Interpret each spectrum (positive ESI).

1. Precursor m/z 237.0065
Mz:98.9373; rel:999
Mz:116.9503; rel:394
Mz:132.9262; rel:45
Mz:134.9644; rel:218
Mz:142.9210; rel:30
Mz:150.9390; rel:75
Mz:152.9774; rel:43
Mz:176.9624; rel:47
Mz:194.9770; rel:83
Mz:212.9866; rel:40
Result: Likely inorganic or metal-containing ion. Retention 10 s.

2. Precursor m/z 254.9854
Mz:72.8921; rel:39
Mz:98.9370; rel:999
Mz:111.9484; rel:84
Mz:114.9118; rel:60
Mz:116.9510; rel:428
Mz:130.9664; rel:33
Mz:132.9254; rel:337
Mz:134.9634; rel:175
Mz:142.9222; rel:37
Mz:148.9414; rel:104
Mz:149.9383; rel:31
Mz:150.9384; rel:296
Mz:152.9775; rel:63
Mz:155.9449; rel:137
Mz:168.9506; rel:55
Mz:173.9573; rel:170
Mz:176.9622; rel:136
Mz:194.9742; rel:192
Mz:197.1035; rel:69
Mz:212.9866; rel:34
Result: Likely inorganic or metal-containing ion. Retention 12 s.

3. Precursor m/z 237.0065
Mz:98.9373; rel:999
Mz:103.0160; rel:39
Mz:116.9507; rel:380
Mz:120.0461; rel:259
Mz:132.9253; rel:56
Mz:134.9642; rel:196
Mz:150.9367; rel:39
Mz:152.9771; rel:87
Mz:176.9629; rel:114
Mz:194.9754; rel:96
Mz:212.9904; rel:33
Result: Likely inorganic or metal-containing ion. Retention 61 s.

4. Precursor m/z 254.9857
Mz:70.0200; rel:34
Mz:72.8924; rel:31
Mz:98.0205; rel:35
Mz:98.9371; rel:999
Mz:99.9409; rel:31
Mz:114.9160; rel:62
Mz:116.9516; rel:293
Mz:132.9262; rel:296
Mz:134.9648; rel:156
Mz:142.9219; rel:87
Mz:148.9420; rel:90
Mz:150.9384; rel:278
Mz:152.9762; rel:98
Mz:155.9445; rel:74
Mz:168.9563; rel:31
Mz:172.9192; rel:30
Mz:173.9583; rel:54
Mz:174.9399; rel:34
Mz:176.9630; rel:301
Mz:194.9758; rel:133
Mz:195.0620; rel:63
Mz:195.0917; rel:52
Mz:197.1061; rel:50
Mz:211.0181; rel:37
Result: Likely inorganic or metal-containing ion. Retention 66 s.

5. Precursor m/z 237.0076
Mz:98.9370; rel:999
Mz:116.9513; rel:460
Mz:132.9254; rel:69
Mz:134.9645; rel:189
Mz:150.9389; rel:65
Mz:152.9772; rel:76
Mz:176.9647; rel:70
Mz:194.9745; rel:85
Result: Likely inorganic or metal-containing ion. Retention 105 s.

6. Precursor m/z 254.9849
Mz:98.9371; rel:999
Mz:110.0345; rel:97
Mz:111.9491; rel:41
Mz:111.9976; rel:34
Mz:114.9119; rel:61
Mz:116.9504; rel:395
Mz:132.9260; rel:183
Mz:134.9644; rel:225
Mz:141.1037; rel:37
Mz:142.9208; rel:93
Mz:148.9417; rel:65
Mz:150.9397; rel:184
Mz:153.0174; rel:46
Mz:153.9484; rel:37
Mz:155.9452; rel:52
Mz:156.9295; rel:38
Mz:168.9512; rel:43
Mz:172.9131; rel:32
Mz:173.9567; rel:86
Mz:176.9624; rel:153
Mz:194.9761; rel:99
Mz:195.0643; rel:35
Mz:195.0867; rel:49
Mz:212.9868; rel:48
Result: Likely inorganic or metal-containing ion. Retention 126 s.

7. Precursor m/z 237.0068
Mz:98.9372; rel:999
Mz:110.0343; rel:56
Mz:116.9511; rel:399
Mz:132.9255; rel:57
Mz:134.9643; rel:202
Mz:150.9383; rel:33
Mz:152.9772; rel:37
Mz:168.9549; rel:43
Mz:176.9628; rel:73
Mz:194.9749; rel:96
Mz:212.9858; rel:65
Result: Likely inorganic or metal-containing ion. Retention 138 s.

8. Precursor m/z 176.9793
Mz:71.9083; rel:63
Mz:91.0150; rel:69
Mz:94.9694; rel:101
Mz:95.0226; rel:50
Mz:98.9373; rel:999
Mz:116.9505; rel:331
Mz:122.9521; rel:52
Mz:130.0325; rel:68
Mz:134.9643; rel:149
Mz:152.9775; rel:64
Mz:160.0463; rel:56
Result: Likely inorganic or metal-containing ion. Retention 146 s.

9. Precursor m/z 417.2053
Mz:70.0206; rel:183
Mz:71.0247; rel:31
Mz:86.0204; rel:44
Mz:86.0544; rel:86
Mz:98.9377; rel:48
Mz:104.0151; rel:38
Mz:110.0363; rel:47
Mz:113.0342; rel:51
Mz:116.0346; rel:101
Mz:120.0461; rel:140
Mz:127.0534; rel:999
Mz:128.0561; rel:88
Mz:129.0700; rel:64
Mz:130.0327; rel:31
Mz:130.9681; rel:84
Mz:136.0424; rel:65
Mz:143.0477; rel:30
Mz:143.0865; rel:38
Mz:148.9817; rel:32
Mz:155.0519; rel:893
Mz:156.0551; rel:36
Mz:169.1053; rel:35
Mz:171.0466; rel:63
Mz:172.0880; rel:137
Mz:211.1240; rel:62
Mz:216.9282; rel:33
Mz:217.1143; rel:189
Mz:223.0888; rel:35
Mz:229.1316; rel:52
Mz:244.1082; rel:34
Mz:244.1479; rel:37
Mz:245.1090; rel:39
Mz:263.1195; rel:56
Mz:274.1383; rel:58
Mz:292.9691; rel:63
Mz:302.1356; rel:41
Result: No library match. Formula: undetermined. Fragments with one fitting formula: 129.0700 C10H9+, 116.0346 C4H6NO3+, 113.0342 C4H5N2O2+. Retention 164 s.

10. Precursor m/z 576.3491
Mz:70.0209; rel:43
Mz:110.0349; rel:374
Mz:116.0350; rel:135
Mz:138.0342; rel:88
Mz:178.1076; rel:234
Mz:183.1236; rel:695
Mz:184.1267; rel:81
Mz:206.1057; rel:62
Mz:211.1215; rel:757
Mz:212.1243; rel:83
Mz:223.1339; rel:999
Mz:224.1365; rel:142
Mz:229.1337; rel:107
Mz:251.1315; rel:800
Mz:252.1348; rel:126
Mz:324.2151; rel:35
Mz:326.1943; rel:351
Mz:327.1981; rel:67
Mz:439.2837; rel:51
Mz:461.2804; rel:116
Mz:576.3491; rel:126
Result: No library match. Formula: undetermined. Fragments with one fitting formula: 116.0350 C4H6NO3+, 110.0349 C4H4N3O+. Retention 171 s.

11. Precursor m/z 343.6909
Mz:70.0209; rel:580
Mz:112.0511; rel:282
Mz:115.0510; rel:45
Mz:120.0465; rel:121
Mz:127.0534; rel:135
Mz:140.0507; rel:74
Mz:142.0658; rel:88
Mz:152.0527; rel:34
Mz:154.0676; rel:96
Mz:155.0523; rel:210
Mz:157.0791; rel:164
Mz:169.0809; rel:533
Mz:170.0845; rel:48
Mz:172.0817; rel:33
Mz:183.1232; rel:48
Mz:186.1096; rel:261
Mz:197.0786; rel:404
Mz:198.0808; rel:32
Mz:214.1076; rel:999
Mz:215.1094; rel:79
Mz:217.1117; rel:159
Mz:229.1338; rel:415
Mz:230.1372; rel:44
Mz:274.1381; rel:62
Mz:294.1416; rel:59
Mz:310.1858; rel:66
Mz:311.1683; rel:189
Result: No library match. Formula: undetermined. Fragments with one fitting formula: 142.0658 C10H8N+, 127.0534 C10H7+. Retention 179 s.

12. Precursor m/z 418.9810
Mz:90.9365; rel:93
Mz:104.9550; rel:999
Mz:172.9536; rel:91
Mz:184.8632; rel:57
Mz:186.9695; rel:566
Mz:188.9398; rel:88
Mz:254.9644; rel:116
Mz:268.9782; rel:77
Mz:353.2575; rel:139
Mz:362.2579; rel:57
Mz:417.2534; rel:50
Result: Likely inorganic or metal-containing ion. Retention 353 s.

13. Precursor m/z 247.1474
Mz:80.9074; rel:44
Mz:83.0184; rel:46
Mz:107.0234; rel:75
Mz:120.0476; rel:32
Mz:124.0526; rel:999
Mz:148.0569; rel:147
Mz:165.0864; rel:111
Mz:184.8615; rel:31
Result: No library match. Tentative formulas, best first: C11H23N2O2S+ (score 0.26, explains 47%). Retention 424 s.

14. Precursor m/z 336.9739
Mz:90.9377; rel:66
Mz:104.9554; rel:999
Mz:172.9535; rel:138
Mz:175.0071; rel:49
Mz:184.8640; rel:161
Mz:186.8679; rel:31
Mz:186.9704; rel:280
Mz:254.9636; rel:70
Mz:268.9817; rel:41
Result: Likely inorganic or metal-containing ion. Retention 449 s.

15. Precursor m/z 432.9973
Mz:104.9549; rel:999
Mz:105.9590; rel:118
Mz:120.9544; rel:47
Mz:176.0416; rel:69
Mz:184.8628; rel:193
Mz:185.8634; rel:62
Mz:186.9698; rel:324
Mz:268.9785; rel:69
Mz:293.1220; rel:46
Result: Likely inorganic or metal-containing ion. Retention 455 s.

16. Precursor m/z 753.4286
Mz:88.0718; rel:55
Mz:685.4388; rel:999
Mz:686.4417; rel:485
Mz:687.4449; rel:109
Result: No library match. Tentative formulas, best first: C40H67O9P2+ (score 0.11, explains 86%). Retention 503 s.

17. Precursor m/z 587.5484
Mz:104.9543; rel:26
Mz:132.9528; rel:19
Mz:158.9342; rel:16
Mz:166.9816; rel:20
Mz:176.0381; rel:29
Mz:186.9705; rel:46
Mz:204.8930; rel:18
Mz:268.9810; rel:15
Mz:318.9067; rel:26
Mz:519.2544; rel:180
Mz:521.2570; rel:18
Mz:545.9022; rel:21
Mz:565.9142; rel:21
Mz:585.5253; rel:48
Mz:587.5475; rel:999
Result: Likely inorganic or metal-containing ion. Retention 512 s.

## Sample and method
Organism or sample type: Paenibacillus
Instrument: impact HD
This injection: material: bacterial culture extract; medium: BHI; time: 96 h
Title: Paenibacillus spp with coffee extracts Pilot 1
